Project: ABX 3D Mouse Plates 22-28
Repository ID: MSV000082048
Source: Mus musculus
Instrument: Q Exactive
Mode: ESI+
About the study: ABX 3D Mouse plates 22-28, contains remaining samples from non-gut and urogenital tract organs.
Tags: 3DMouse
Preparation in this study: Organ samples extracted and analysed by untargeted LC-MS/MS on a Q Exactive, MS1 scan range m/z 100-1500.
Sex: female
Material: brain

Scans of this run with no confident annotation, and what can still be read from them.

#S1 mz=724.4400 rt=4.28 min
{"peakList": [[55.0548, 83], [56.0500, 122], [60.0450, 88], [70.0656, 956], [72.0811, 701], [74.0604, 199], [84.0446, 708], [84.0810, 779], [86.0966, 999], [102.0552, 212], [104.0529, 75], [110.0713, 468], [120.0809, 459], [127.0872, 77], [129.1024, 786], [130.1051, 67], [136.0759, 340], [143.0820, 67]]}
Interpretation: Small ions: 143.0820 C6H11N2O2+, 136.0759 C8H10NO+, 129.1024 C6H13N2O+, 127.0872 C6H11N2O+, 120.0809 C8H10N+, 110.0713 C5H8N3+, 102.0552 C4H8NO2+, 86.0966 C5H12N+, 84.0810 C5H10N+, 84.0446 C4H6NO+, 74.0604 C3H8NO+, 72.0811 C4H10N+, 70.0656 C4H8N+, 60.0450 C2H6NO+, 56.0500 C3H6N+, 55.0548 C4H7+. No formula scored well. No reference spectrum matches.

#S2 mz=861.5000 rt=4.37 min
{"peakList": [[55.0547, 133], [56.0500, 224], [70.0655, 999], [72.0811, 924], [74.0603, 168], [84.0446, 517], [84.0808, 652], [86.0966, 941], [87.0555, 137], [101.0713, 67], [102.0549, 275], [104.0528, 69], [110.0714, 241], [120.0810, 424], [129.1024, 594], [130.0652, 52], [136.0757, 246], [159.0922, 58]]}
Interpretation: Small ions: 159.0922 C10H11N2+, 136.0757 C8H10NO+, 130.0652 C9H8N+, 129.1024 C6H13N2O+, 120.0810 C8H10N+, 110.0714 C5H8N3+, 102.0549 C4H8NO2+, 101.0713 C4H9N2O+, 87.0555 C3H7N2O+, 86.0966 C5H12N+, 84.0808 C5H10N+, 84.0446 C4H6NO+, 74.0603 C3H8NO+, 72.0811 C4H10N+, 70.0655 C4H8N+, 56.0500 C3H6N+, 55.0547 C4H7+. No formula scored well. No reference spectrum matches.

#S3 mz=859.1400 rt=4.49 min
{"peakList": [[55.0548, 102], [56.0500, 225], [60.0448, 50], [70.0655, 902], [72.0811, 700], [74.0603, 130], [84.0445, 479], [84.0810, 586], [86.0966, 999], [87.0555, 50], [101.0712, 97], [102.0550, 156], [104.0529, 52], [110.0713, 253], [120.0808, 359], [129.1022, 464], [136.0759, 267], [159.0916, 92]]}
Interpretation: Small ions: 159.0916 C10H11N2+, 136.0759 C8H10NO+, 129.1022 C6H13N2O+, 120.0808 C8H10N+, 110.0713 C5H8N3+, 102.0550 C4H8NO2+, 101.0712 C4H9N2O+, 87.0555 C3H7N2O+, 86.0966 C5H12N+, 84.0810 C5H10N+, 84.0445 C4H6NO+, 74.0603 C3H8NO+, 72.0811 C4H10N+, 70.0655 C4H8N+, 60.0448 C2H6NO+, 56.0500 C3H6N+, 55.0548 C4H7+. No formula scored well. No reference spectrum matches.

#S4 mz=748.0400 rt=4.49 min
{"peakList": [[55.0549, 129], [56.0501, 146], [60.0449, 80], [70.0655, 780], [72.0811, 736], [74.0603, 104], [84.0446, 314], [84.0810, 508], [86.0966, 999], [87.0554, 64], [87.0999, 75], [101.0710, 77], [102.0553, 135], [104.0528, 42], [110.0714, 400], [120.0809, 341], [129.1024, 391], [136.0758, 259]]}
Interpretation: Small ions: 136.0758 C8H10NO+, 129.1024 C6H13N2O+, 120.0809 C8H10N+, 110.0714 C5H8N3+, 102.0553 C4H8NO2+, 101.0710 C4H9N2O+, 87.0554 C3H7N2O+, 86.0966 C5H12N+, 84.0810 C5H10N+, 84.0446 C4H6NO+, 74.0603 C3H8NO+, 72.0811 C4H10N+, 70.0655 C4H8N+, 60.0449 C2H6NO+, 56.0501 C3H6N+, 55.0549 C4H7+. No formula scored well. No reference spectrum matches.

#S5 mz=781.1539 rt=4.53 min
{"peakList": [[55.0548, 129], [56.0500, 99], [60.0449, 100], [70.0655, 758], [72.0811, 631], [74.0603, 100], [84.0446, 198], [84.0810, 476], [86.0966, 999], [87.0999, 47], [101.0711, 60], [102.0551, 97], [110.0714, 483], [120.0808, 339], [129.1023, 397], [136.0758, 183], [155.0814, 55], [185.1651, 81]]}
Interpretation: Small ions: 136.0758 C8H10NO+, 129.1023 C6H13N2O+, 120.0808 C8H10N+, 110.0714 C5H8N3+, 102.0551 C4H8NO2+, 101.0711 C4H9N2O+, 86.0966 C5H12N+, 84.0810 C5H10N+, 84.0446 C4H6NO+, 74.0603 C3H8NO+, 72.0811 C4H10N+, 70.0655 C4H8N+, 60.0449 C2H6NO+, 56.0500 C3H6N+, 55.0548 C4H7+. No formula scored well. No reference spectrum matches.

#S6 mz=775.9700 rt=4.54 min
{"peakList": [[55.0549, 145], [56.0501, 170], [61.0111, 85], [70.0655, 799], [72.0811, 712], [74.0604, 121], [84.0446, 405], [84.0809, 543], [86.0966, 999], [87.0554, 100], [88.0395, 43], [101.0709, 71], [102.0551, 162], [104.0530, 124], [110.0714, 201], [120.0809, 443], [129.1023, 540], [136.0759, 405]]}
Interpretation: Small ions: 136.0759 C8H10NO+, 129.1023 C6H13N2O+, 120.0809 C8H10N+, 110.0714 C5H8N3+, 102.0551 C4H8NO2+, 101.0709 C4H9N2O+, 87.0554 C3H7N2O+, 86.0966 C5H12N+, 84.0809 C5H10N+, 84.0446 C4H6NO+, 74.0604 C3H8NO+, 72.0811 C4H10N+, 70.0655 C4H8N+, 56.0501 C3H6N+, 55.0549 C4H7+. No formula scored well. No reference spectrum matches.

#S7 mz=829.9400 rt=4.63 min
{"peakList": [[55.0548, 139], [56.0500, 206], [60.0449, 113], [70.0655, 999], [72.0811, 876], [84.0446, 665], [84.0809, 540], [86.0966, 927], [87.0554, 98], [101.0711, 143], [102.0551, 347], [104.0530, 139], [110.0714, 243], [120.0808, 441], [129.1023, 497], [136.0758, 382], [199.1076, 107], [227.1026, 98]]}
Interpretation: Small ions: 136.0758 C8H10NO+, 129.1023 C6H13N2O+, 120.0808 C8H10N+, 110.0714 C5H8N3+, 102.0551 C4H8NO2+, 101.0711 C4H9N2O+, 87.0554 C3H7N2O+, 86.0966 C5H12N+, 84.0809 C5H10N+, 84.0446 C4H6NO+, 72.0811 C4H10N+, 70.0655 C4H8N+, 60.0449 C2H6NO+, 56.0500 C3H6N+, 55.0548 C4H7+. No formula scored well. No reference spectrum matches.

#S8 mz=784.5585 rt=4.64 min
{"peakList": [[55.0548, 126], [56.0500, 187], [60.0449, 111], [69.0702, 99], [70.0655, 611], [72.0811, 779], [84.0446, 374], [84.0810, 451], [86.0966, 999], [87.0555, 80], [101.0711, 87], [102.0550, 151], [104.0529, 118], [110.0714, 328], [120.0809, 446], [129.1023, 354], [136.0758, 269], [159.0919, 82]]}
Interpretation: Small ions: 159.0919 C10H11N2+, 136.0758 C8H10NO+, 129.1023 C6H13N2O+, 120.0809 C8H10N+, 110.0714 C5H8N3+, 102.0550 C4H8NO2+, 101.0711 C4H9N2O+, 87.0555 C3H7N2O+, 86.0966 C5H12N+, 84.0810 C5H10N+, 84.0446 C4H6NO+, 72.0811 C4H10N+, 70.0655 C4H8N+, 69.0702 C5H9+, 60.0449 C2H6NO+, 56.0500 C3H6N+, 55.0548 C4H7+. No formula scored well. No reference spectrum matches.

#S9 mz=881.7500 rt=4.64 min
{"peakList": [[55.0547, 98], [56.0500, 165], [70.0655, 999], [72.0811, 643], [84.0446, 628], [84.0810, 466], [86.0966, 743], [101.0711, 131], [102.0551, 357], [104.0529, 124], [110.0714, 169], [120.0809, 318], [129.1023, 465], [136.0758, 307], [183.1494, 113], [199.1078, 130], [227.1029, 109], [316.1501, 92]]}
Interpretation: Small ions: 136.0758 C8H10NO+, 129.1023 C6H13N2O+, 120.0809 C8H10N+, 110.0714 C5H8N3+, 102.0551 C4H8NO2+, 101.0711 C4H9N2O+, 86.0966 C5H12N+, 84.0810 C5H10N+, 84.0446 C4H6NO+, 72.0811 C4H10N+, 70.0655 C4H8N+, 56.0500 C3H6N+, 55.0547 C4H7+. No formula scored well. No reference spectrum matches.

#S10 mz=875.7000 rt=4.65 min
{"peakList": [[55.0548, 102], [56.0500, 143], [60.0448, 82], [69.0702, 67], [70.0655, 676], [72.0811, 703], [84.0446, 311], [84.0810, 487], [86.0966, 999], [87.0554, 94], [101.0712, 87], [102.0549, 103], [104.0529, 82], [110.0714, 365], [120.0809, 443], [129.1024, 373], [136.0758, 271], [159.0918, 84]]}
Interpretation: Small ions: 159.0918 C10H11N2+, 136.0758 C8H10NO+, 129.1024 C6H13N2O+, 120.0809 C8H10N+, 110.0714 C5H8N3+, 102.0549 C4H8NO2+, 101.0712 C4H9N2O+, 87.0554 C3H7N2O+, 86.0966 C5H12N+, 84.0810 C5H10N+, 84.0446 C4H6NO+, 72.0811 C4H10N+, 70.0655 C4H8N+, 69.0702 C5H9+, 60.0448 C2H6NO+, 56.0500 C3H6N+, 55.0548 C4H7+. No formula scored well. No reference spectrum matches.

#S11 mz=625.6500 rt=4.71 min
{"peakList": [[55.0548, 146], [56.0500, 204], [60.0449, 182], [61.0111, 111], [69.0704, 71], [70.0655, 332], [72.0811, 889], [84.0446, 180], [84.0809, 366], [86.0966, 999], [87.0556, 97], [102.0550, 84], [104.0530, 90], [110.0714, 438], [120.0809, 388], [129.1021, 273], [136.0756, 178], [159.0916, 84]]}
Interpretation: Small ions: 159.0916 C10H11N2+, 136.0756 C8H10NO+, 129.1021 C6H13N2O+, 120.0809 C8H10N+, 110.0714 C5H8N3+, 102.0550 C4H8NO2+, 87.0556 C3H7N2O+, 86.0966 C5H12N+, 84.0809 C5H10N+, 84.0446 C4H6NO+, 72.0811 C4H10N+, 70.0655 C4H8N+, 69.0704 C5H9+, 60.0449 C2H6NO+, 56.0500 C3H6N+, 55.0548 C4H7+. No formula scored well. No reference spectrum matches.

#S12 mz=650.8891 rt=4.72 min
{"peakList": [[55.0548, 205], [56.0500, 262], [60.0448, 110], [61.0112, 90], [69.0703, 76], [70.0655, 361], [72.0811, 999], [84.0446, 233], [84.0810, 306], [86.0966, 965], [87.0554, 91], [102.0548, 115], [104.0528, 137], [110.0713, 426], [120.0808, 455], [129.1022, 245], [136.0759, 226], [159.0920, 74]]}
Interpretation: Small ions: 159.0920 C10H11N2+, 136.0759 C8H10NO+, 129.1022 C6H13N2O+, 120.0808 C8H10N+, 110.0713 C5H8N3+, 102.0548 C4H8NO2+, 87.0554 C3H7N2O+, 86.0966 C5H12N+, 84.0810 C5H10N+, 84.0446 C4H6NO+, 72.0811 C4H10N+, 70.0655 C4H8N+, 69.0703 C5H9+, 60.0448 C2H6NO+, 56.0500 C3H6N+, 55.0548 C4H7+. No formula scored well. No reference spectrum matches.

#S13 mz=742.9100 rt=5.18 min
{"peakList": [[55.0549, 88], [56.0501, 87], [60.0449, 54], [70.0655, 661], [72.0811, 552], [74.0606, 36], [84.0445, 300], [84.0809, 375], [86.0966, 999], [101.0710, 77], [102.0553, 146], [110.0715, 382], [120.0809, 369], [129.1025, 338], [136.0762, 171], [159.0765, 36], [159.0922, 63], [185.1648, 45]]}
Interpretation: Small ions: 159.0922 C10H11N2+, 136.0762 C8H10NO+, 129.1025 C6H13N2O+, 120.0809 C8H10N+, 110.0715 C5H8N3+, 102.0553 C4H8NO2+, 101.0710 C4H9N2O+, 86.0966 C5H12N+, 84.0809 C5H10N+, 84.0445 C4H6NO+, 72.0811 C4H10N+, 70.0655 C4H8N+, 60.0449 C2H6NO+, 56.0501 C3H6N+, 55.0549 C4H7+. No formula scored well. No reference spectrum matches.

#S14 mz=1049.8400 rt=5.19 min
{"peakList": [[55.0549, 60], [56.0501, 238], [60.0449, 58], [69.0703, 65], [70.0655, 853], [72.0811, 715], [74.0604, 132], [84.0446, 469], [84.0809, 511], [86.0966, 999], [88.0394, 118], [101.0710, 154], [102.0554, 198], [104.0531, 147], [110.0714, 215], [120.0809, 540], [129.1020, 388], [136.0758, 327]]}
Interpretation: Small ions: 136.0758 C8H10NO+, 120.0809 C8H10N+, 110.0714 C5H8N3+, 102.0554 C4H8NO2+, 101.0710 C4H9N2O+, 88.0394 C3H6NO2+, 86.0966 C5H12N+, 84.0809 C5H10N+, 84.0446 C4H6NO+, 74.0604 C3H8NO+, 72.0811 C4H10N+, 70.0655 C4H8N+, 69.0703 C5H9+, 60.0449 C2H6NO+, 56.0501 C3H6N+, 55.0549 C4H7+. No formula scored well. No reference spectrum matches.

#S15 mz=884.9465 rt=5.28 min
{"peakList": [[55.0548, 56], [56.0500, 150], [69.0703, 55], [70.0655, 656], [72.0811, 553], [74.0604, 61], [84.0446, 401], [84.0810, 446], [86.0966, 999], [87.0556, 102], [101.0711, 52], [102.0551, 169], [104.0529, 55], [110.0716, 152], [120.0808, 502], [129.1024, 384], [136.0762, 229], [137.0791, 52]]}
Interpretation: Small ions: 136.0762 C8H10NO+, 129.1024 C6H13N2O+, 120.0808 C8H10N+, 110.0716 C5H8N3+, 102.0551 C4H8NO2+, 101.0711 C4H9N2O+, 87.0556 C3H7N2O+, 86.0966 C5H12N+, 84.0810 C5H10N+, 84.0446 C4H6NO+, 74.0604 C3H8NO+, 72.0811 C4H10N+, 70.0655 C4H8N+, 69.0703 C5H9+, 56.0500 C3H6N+, 55.0548 C4H7+. No formula scored well. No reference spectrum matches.

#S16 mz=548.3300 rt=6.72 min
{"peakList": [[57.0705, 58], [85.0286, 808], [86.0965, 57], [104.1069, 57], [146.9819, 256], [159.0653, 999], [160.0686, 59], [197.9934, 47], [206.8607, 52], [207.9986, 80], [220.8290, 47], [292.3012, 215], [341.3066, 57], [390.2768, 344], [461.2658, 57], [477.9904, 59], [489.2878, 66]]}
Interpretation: Small ions: 104.1069 C5H14NO+, 86.0965 C5H12N+, 85.0286 C4H5O2+, 57.0705 C4H9+. No formula scored well. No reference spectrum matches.

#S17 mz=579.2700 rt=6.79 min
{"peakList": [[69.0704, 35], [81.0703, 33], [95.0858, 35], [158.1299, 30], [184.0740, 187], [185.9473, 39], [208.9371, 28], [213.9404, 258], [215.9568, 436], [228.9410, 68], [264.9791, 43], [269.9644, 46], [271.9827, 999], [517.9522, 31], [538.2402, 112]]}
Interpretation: Tentative composition C28H45NaO9P+. Another ion of the same compound would help confirm this.

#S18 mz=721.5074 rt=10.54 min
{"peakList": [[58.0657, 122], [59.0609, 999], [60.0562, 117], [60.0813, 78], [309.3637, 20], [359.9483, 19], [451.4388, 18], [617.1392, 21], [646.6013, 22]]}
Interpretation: Small ions: 60.0813 C3H10N+, 59.0609 C2H7N2+, 58.0657 C3H8N+. No formula scored well. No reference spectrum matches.

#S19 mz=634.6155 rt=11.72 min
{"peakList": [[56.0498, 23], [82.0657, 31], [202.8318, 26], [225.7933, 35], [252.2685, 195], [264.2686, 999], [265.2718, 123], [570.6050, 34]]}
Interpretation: Tentatively the lipid Cer 41:2;O2 (C41H79NO3, [M+H]+). A better scan would help confirm this. Estimated probability 0.67.
Assigned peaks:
  252.2685 C17H34N+
  264.2686 C18H34N+
